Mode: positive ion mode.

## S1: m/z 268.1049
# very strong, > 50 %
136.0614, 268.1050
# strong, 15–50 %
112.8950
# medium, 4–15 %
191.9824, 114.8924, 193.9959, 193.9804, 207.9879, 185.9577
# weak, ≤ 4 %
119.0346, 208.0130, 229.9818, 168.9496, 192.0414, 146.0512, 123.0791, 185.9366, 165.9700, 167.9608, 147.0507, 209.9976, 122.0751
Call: Unassigned. Observed at 0.4 min.

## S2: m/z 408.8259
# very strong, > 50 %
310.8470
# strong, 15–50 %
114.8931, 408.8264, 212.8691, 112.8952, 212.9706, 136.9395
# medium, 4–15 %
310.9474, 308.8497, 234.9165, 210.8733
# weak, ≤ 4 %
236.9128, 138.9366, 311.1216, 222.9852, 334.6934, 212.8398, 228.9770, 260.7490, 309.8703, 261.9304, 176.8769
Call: Reads as inorganic or metal-containing ion. Confidence 0.80. Observed at 0.4 min.

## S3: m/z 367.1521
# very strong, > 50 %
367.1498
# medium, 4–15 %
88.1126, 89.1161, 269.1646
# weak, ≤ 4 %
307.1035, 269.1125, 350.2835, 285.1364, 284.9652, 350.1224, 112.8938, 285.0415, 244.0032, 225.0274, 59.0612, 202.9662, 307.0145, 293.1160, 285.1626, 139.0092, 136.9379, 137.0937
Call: Low-mass fragments fit 88.1126 C5H14N+, 59.0612 C2H7N2+. Observed at 0.5 min.

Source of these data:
Species: Homo sapiens
Study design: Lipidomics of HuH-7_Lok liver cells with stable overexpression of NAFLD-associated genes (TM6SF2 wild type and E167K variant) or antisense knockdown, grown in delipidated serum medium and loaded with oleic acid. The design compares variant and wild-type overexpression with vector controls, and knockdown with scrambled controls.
Genotype: empty vector
Material: cells
Medium: delipidated serum DMEM
Treatment: BSA-oleic acid
Dose: 200 uM
Method: positive mode QTOF
Strain: HuH-7_Lok
Time: 24 hours
Project: Metabolomics Workbench ST000680 - GNPS - Functional genomics study on Non Alcoholic fatty liver disease (NAFLD) - part III
Repository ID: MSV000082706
